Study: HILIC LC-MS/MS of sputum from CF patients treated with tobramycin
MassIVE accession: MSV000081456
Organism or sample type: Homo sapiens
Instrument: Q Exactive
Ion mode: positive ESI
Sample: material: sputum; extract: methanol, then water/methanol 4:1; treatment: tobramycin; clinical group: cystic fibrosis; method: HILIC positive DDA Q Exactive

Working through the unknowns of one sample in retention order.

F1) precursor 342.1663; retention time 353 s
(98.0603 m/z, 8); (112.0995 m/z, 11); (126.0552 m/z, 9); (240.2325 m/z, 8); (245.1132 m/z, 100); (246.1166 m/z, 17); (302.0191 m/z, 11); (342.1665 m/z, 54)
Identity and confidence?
By mass alone: 126.0552 C6H8NO2+, 98.0603 C5H8NO+. Formula candidates: C15H24N3O6+, score 0.12. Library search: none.

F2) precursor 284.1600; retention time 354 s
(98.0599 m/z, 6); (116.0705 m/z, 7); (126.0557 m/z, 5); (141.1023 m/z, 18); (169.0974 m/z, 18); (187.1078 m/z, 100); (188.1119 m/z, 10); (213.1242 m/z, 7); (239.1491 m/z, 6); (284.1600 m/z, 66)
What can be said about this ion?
Tentative composition C13H22N3O4+.
Peaks:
284.1600 C13H22N3O4+ precursor
213.1242 C10H17N2O3+ (loss of C3H5NO)
187.1078 C8H15N2O3+ (loss of C5H7NO)
169.0974 C8H13N2O2+
141.1023 C7H13N2O+
126.0557 C6H8NO2+
116.0705 C5H10NO2+
98.0599 C5H8NO+
Structure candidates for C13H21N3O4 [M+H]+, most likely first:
29% Pro-Ala-Pro, CC(NC(=O)C1CCCN1)C(=O)N1CCCC1C(=O)O
12% Pro-Pro-Ala, CC(NC(=O)C1CCCN1C(=O)C1CCCN1)C(=O)O
59% none of these

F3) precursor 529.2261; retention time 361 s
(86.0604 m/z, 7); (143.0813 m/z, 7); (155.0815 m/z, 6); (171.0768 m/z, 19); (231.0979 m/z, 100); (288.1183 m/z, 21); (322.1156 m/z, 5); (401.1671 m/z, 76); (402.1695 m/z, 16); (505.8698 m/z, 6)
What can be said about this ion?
By mass alone: 171.0768 C7H11N2O3+, 155.0815 C7H11N2O2+, 143.0813 C6H11N2O2+, 86.0604 C4H8NO+. Formula: undetermined. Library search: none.

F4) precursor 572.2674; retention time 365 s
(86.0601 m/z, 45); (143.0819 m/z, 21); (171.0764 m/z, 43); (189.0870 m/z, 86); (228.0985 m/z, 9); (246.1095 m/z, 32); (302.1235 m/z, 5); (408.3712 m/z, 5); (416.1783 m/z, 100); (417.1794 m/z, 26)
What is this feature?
By mass alone: 171.0764 C7H11N2O3+, 143.0819 C6H11N2O2+, 86.0601 C4H8NO+. Formula: undetermined. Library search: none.

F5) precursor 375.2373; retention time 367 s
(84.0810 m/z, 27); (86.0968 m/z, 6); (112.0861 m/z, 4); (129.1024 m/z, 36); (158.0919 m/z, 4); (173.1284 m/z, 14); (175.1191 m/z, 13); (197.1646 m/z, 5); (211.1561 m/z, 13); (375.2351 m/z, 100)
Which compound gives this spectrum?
By mass alone: 173.1284 C8H17N2O2+, 158.0919 C6H12N3O2+, 129.1024 C6H13N2O+, 86.0968 C5H12N+, 84.0810 C5H10N+. Often a marker: 86.0968 (leucine or isoleucine immonium), 84.0810 (lysine or pipecolate immonium); isomers are possible. Formula: undetermined. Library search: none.

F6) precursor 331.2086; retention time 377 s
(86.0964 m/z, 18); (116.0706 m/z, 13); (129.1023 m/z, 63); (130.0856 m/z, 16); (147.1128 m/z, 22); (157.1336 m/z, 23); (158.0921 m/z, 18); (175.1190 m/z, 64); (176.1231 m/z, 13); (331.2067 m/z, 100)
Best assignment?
By mass alone: 158.0921 C6H12N3O2+, 157.1336 C8H17N2O+, 147.1128 C6H15N2O2+, 129.1023 C6H13N2O+, 116.0706 C5H10NO2+, 86.0964 C5H12N+. Often a marker: 86.0964 (leucine or isoleucine immonium); isomers are possible. Formula candidates: C13H27N6O4+, score 0.40. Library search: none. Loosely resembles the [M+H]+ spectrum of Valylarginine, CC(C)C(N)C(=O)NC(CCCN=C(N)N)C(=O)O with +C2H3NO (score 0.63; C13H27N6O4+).

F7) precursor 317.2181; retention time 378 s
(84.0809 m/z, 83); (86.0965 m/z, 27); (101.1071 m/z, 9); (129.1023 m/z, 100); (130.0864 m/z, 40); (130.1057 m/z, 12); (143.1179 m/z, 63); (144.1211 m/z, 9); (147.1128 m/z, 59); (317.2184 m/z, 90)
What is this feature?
Tentatively glycylisoleucyllysine, CCC(C)C(NC(=O)CN)C(=O)NC(CCCCN)C(=O)O or a related isomer (C14H28N4O4, [M+H]+).
Peaks:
317.2184 C14H29N4O4+ precursor
147.1128 C6H15N2O2+
143.1179 C7H15N2O+
130.0864 C6H12NO2+
129.1023 C6H13N2O+
101.1071 C5H13N2+
86.0965 C5H12N+
84.0809 C5H10N+
Structure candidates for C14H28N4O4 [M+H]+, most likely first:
9% glycylisoleucyllysine, CCC(C)C(NC(=O)CN)C(=O)NC(CCCCN)C(=O)O
4% glycylleucyllysine, CC(C)CC(NC(=O)CN)C(=O)NC(CCCCN)C(=O)O
87% none of these

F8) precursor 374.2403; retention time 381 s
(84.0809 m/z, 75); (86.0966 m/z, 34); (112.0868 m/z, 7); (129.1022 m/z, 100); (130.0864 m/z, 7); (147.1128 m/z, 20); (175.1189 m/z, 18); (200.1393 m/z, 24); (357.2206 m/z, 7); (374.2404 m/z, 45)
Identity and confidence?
Tentatively asparagylleucyllysine, CC(C)CC(NC(=O)C(N)CC(N)=O)C(=O)NC(CCCCN)C(=O)O or a related isomer (C16H31N5O5, [M+H]+).
Peaks:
374.2404 C16H32N5O5+ precursor
200.1393 C9H18N3O2+
175.1189 C6H15N4O2+
147.1128 C6H15N2O2+
130.0864 C6H12NO2+
129.1022 C6H13N2O+
112.0868 C5H10N3+
86.0966 C5H12N+
84.0809 C5H10N+
Structure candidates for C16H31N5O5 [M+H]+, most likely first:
20% asparagylleucyllysine, CC(C)CC(NC(=O)C(N)CC(N)=O)C(=O)NC(CCCCN)C(=O)O
7% asparagylisoleucyllysine, CCC(C)C(NC(=O)C(N)CC(N)=O)C(=O)NC(CCCCN)C(=O)O
73% none of these

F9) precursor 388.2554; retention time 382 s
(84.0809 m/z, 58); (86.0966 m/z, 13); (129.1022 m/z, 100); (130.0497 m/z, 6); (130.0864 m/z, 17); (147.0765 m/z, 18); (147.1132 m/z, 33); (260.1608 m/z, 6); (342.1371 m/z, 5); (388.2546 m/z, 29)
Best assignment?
Likely formula C17H33N5O5 ([M+H]+, ion C17H34N5O5+).
Peaks:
388.2546 C17H34N5O5+ precursor
260.1608 C11H22N3O4+
147.1132 C6H15N2O2+
147.0765 C5H11N2O3+
130.0864 C6H12NO2+
130.0497 C5H8NO3+
129.1022 C6H13N2O+
86.0966 C5H12N+
84.0809 C5H10N+
Structure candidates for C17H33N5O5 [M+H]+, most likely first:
14% Lys-Leu-Gln, CC(C)CC(NC(=O)C(N)CCCCN)C(=O)NC(CCC(N)=O)C(=O)O
4% Lys-Ile-Gln, CCC(C)C(NC(=O)C(N)CCCCN)C(=O)NC(CCC(N)=O)C(=O)O
82% none of these

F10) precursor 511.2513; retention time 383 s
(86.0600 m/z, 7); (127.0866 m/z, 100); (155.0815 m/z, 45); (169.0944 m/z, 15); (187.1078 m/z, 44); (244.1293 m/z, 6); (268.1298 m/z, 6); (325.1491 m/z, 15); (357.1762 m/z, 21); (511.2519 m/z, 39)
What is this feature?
Tentatively CC(NC(=O)C1CCCN1C(=O)CNC(=O)C1CC(O)CN1C(=O)C1CCCN1C(=O)CN)C(=O)O or a related isomer (C22H34N6O8, [M+H]+).
Peaks:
511.2519 C22H35N6O8+ precursor
357.1762 C15H25N4O6+
268.1298 C12H18N3O4+
244.1293 C10H18N3O4+
187.1078 C8H15N2O3+
155.0815 C7H11N2O2+
127.0866 C6H11N2O+
86.0600 C4H8NO+
Structure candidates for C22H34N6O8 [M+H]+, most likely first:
61% CC(NC(=O)C1CCCN1C(=O)CNC(=O)C1CC(O)CN1C(=O)C1CCCN1C(=O)CN)C(=O)O
39% none of these

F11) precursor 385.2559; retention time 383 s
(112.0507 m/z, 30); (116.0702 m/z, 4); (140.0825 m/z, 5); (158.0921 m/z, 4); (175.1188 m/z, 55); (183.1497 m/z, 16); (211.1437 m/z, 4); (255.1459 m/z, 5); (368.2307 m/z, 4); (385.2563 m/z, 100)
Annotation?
Tentatively Ile-Pro-Arg, CCC(C)C(N)C(=O)N1CCCC1C(=O)NC(CCCN=C(N)N)C(=O)O or a related isomer (C17H32N6O4, [M+H]+).
Peaks:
385.2563 C17H33N6O4+ precursor
368.2307 C17H30N5O4+ (loss of NH3)
255.1459 C11H19N4O3+
211.1437 C11H19N2O2+
183.1497 C10H19N2O+
175.1188 C6H15N4O2+
158.0921 C6H12N3O2+
140.0825 C6H10N3O+
116.0702 C5H10NO2+
112.0507 C4H6N3O+
Structure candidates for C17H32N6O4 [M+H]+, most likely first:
7% leucylprolylarginine, CC(C)CC(N)C(=O)N1CCCC1C(=O)NC(CCCN=C(N)N)C(=O)O
4% Ile-Pro-Arg, CCC(C)C(N)C(=O)N1CCCC1C(=O)NC(CCCN=C(N)N)C(=O)O
3% prolylisoleucylarginine, CCC(C)C(NC(=O)C1CCCN1)C(=O)NC(CCCN=C(N)N)C(=O)O
86% none of these

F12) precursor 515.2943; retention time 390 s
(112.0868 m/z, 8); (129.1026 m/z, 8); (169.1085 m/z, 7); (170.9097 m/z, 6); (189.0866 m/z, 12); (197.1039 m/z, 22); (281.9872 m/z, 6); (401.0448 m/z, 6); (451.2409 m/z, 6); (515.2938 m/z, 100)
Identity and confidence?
By mass alone: 169.1085 C7H13N4O+, 129.1026 C6H13N2O+, 112.0868 C5H10N3+. Formula: undetermined. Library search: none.

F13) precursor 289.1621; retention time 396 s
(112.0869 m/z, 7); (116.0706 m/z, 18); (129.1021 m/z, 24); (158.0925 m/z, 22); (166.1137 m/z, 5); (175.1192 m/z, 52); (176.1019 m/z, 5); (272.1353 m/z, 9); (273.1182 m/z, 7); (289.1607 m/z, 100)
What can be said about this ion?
Likely formula C10H20N6O4 ([M+H]+, ion C10H21N6O4+).
Peaks:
289.1607 C10H21N6O4+ precursor
272.1353 C10H18N5O4+ (loss of NH3)
175.1192 C6H15N4O2+
158.0925 C6H12N3O2+
129.1021 C6H13N2O+
116.0706 C5H10NO2+
112.0869 C5H10N3+
Structure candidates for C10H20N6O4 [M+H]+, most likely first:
13% Gly-Gly-Arg, NCC(=O)NCC(=O)NC(CCCN=C(N)N)C(=O)O
87% none of these

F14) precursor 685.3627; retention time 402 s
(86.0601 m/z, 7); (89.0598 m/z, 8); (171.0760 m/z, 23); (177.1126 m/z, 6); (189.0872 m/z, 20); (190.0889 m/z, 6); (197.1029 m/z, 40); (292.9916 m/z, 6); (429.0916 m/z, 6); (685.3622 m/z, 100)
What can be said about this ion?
By mass alone: 171.0760 C7H11N2O3+, 89.0598 C4H9O2+, 86.0601 C4H8NO+. Often a marker: 89.0598 (polyethylene glycol unit); isomers are possible. Formula: undetermined. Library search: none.

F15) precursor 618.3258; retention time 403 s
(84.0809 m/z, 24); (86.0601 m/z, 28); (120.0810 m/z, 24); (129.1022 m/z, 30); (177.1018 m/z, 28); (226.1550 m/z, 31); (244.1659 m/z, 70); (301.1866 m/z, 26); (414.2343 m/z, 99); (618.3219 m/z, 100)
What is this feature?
[M+H]+ of C29H43N7O8; probably NCCCCC(NC(=O)C1CCCN1C(=O)CNC(=O)C1CC(O)CN1C(=O)C(Cc1ccccc1)NC(=O)CN)C(=O)O or a near isomer. Likely class: Carboxylic acids and derivatives.
Peaks:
618.3219 C29H44N7O8+ precursor
414.2343 C18H32N5O6+
301.1866 C13H25N4O4+
244.1659 C11H22N3O3+
226.1550 C11H20N3O2+
177.1018 C10H13N2O+
129.1022 C6H13N2O+
120.0810 C8H10N+
86.0601 C4H8NO+
84.0809 C5H10N+
Structure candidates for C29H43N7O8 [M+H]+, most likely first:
73% NCCCCC(NC(=O)C1CCCN1C(=O)CNC(=O)C1CC(O)CN1C(=O)C(Cc1ccccc1)NC(=O)CN)C(=O)O
27% none of these

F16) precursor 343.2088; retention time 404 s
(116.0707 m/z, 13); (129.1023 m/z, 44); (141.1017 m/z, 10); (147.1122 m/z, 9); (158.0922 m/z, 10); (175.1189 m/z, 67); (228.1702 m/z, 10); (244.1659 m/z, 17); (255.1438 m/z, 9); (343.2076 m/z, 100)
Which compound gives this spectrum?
Tentative composition C14H27N6O4+.
Peaks:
343.2076 C14H27N6O4+ precursor
244.1659 C11H22N3O3+ (loss of C3H5N3O)
228.1702 C11H22N3O2+
175.1189 C6H15N4O2+
158.0922 C6H12N3O2+
147.1122 C6H15N2O2+
141.1017 C7H13N2O+
129.1023 C6H13N2O+
116.0707 C5H10NO2+
Structure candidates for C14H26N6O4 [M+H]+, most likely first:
11% Pro-Ala-Arg, CC(NC(=O)C1CCCN1)C(=O)NC(CCCN=C(N)N)C(=O)O
6% alanylprolylarginine, CC(N)C(=O)N1CCCC1C(=O)NC(CCCN=C(N)N)C(=O)O
83% none of these

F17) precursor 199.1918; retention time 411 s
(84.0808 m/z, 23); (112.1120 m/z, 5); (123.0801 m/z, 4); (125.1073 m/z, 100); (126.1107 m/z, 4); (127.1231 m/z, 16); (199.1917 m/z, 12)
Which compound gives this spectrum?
[M+H]+ of C10H22N4; best candidate, uncertain: 3-[4-(3-aminopropylamino)butylamino]propanenitrile, N#CCCNCCCCNCCCN.
Peaks:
199.1917 C10H23N4+ precursor
127.1231 C7H15N2+ (loss of C3H8N2)
125.1073 C7H13N2+ (loss of C3H10N2)
112.1120 C7H14N+ (loss of C3H9N3)
84.0808 C5H10N+
Structure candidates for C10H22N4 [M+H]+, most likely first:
61% 3-[4-(3-aminopropylamino)butylamino]propanenitrile, N#CCCNCCCCNCCCN
39% none of these

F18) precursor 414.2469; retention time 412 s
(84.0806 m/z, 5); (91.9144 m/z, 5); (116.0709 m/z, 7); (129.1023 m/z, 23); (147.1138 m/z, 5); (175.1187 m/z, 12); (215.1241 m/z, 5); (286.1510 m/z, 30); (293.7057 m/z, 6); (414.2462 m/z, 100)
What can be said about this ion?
By mass alone: 129.1023 C6H13N2O+, 116.0709 C5H10NO2+, 84.0806 C5H10N+. Often a marker: 84.0806 (lysine or pipecolate immonium); isomers are possible. Formula: undetermined. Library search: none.

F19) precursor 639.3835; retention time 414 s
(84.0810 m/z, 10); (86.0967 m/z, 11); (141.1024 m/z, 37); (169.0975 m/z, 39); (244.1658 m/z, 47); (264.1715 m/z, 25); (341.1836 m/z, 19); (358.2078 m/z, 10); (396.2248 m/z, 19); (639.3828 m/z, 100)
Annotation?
Tentatively CC(C)CC(NC(=O)C1CCCN1C(=O)C(C)N)C(=O)NC(CC(N)=O)C(=O)N1CCCC1C(=O)NC(CCCCN)C(=O)O or a related isomer (C29H50N8O8, [M+H]+).
Peaks:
639.3828 C29H51N8O8+ precursor
396.2248 C18H30N5O5+
358.2078 C15H28N5O5+
264.1715 C14H22N3O2+
244.1658 C11H22N3O3+
169.0975 C8H13N2O2+
141.1024 C7H13N2O+
86.0967 C5H12N+
84.0810 C5H10N+
Structure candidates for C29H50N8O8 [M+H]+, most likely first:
35% CC(C)CC(NC(=O)C1CCCN1C(=O)C(C)N)C(=O)NC(CC(N)=O)C(=O)N1CCCC1C(=O)NC(CCCCN)C(=O)O
65% none of these

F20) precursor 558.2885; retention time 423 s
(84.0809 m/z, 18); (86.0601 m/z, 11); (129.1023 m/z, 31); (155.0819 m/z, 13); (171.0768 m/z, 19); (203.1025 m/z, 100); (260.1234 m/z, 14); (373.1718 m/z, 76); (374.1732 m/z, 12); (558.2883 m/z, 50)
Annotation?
Tentative composition C23H40N7O9+. This spectrum alone may not be enough to confirm it.
Peaks:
558.2883 C23H40N7O9+ precursor
373.1718 C15H25N4O7+
260.1234 C10H18N3O5+
203.1025 C8H15N2O4+
171.0768 C7H11N2O3+
155.0819 C7H11N2O2+
129.1023 C6H13N2O+
86.0601 C4H8NO+
84.0809 C5H10N+

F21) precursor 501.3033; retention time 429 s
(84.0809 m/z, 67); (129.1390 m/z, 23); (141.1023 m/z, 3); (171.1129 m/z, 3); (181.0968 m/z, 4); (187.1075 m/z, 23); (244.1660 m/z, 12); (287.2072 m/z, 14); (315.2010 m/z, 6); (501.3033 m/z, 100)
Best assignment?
Likely formula C22H40N6O7 ([M+H]+, ion C22H41N6O7+).
Peaks:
501.3033 C22H41N6O7+ precursor
287.2072 C13H27N4O3+
244.1660 C11H22N3O3+
187.1075 C8H15N2O3+
181.0968 C9H13N2O2+
171.1129 C8H15N2O2+
141.1023 C7H13N2O+
129.1390 C7H17N2+
84.0809 C5H10N+
Structure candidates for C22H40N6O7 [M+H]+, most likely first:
14% CC(NC(=O)C1CCCN1C(=O)C(C)NC(=O)C(CO)NC(=O)C(N)CCCCN(C)C)C(=O)O (in silico)
86% none of these

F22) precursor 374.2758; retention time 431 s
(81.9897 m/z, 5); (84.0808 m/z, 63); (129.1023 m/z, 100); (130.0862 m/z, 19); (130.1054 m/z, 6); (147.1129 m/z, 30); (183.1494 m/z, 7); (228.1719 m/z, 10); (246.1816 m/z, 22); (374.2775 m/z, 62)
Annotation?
Tentatively lysylvalyllysine, CC(C)C(NC(=O)C(N)CCCCN)C(=O)NC(CCCCN)C(=O)O or a related isomer (C17H35N5O4, [M+H]+).
Peaks:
374.2775 C17H36N5O4+ precursor
246.1816 C11H24N3O3+
183.1494 C10H19N2O+
147.1129 C6H15N2O2+
130.0862 C6H12NO2+
129.1023 C6H13N2O+
84.0808 C5H10N+
Structure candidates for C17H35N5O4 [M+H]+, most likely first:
62% lysylvalyllysine, CC(C)C(NC(=O)C(N)CCCCN)C(=O)NC(CCCCN)C(=O)O
38% none of these

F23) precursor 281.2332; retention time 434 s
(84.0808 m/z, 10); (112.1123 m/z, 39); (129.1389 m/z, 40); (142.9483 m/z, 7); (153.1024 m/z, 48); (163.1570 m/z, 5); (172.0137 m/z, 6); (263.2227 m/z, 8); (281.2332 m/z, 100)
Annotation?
Neutral losses: H2O to 263.2227. Formula candidates: C15H29N4O+, score 0.75. Top candidate: [M+H]+ of C15H28N4O. Under C15H29N4O+: main product ions: 263.2227 C15H27N4+, 153.1024 C8H13N2O+, 129.1389 C7H17N2+, 112.1123 C7H14N+, 84.0808 C5H10N+. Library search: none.

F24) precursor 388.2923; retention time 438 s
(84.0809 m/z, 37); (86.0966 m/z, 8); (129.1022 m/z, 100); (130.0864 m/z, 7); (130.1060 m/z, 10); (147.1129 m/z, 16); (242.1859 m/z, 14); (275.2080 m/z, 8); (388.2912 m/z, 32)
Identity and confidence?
Likely formula C18H37N5O4 ([M+H]+, ion C18H38N5O4+).
Peaks:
388.2912 C18H38N5O4+ precursor
275.2080 C12H27N4O3+
242.1859 C12H24N3O2+
147.1129 C6H15N2O2+
130.0864 C6H12NO2+
129.1022 C6H13N2O+
86.0966 C5H12N+
84.0809 C5H10N+
Structure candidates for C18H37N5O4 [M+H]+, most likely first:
13% lysylleucyllysine, CC(C)CC(NC(=O)C(N)CCCCN)C(=O)NC(CCCCN)C(=O)O
4% leucyllysyllysine, CC(C)CC(N)C(=O)NC(CCCCN)C(=O)NC(CCCCN)C(=O)O
4% lysylisoleucyllysine, CCC(C)C(NC(=O)C(N)CCCCN)C(=O)NC(CCCCN)C(=O)O
79% none of these

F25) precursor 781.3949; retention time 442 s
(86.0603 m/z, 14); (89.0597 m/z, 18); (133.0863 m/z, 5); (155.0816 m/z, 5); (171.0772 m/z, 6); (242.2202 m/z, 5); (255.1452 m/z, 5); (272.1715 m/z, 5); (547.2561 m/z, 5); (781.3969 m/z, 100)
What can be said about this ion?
By mass alone: 155.0816 C7H11N2O2+, 133.0863 C6H13O3+, 89.0597 C4H9O2+, 86.0603 C4H8NO+. Often a marker: 133.0863 (polyethylene glycol unit), 89.0597 (polyethylene glycol unit); isomers are possible. Formula: undetermined. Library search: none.

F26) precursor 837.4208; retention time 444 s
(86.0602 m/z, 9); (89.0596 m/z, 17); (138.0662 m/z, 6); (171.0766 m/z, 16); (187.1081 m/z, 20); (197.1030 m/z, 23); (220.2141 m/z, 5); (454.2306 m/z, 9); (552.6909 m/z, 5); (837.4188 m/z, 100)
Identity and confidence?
By mass alone: 171.0766 C7H11N2O3+, 138.0662 C6H8N3O+, 89.0596 C4H9O2+, 86.0602 C4H8NO+. Often a marker: 89.0596 (polyethylene glycol unit); isomers are possible. Formula: undetermined. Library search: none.

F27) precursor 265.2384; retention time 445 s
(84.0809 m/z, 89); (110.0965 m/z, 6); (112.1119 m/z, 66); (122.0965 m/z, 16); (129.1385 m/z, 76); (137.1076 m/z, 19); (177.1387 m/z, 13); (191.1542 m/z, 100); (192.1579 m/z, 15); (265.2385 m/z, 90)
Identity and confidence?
Likely formula C15H28N4 ([M+H]+, ion C15H29N4+).
Peaks:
265.2385 C15H29N4+ precursor
191.1542 C12H19N2+ (loss of C3H10N2)
177.1387 C11H17N2+ (loss of C4H12N2)
137.1076 C8H13N2+
129.1385 C7H17N2+
122.0965 C8H12N+
112.1119 C7H14N+
110.0965 C7H12N+
84.0809 C5H10N+
Structure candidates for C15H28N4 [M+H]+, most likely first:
17% NCCCNCCCCNCCCc1cccnc1 (in silico)
83% none of these

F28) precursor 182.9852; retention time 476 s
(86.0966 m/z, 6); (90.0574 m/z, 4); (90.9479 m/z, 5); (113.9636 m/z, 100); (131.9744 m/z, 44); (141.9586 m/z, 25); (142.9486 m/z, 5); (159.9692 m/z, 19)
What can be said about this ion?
Likely inorganic or metal-containing ion.

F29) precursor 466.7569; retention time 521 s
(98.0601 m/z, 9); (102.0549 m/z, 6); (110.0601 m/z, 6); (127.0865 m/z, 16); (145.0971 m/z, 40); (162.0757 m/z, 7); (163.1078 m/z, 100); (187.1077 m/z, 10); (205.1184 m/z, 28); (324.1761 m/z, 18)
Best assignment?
By mass alone: 163.1078 C6H15N2O3+, 145.0971 C6H13N2O2+, 127.0865 C6H11N2O+, 110.0601 C6H8NO+, 102.0549 C4H8NO2+, 98.0601 C5H8NO+. Formula: undetermined. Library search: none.

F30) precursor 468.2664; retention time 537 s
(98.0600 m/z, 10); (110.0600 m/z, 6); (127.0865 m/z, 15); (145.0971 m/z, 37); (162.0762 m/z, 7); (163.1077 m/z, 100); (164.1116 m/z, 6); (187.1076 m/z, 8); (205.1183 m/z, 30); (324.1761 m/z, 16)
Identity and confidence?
Likely Tobramycin, NCC1OC(OC2C(N)CC(N)C(OC3OC(CO)C(O)C(N)C3O)C2O)C(N)CC1O (C18H37N5O9, [M+H]+).
Peaks:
324.1761 C12H26N3O7+
205.1183 C8H17N2O4+
187.1076 C8H15N2O3+
163.1077 C6H15N2O3+
162.0762 C6H12NO4+
145.0971 C6H13N2O2+
127.0865 C6H11N2O+
110.0600 C6H8NO+
98.0600 C5H8NO+
Structure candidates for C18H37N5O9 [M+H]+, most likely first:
89% Tobramycin, NCC1OC(OC2C(N)CC(N)C(OC3OC(CO)C(O)C(N)C3O)C2O)C(N)CC1O
11% none of these

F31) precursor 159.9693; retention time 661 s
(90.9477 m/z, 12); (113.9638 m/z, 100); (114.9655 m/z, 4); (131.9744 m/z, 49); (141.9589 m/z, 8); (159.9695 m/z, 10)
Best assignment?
Likely inorganic or metal-containing ion.
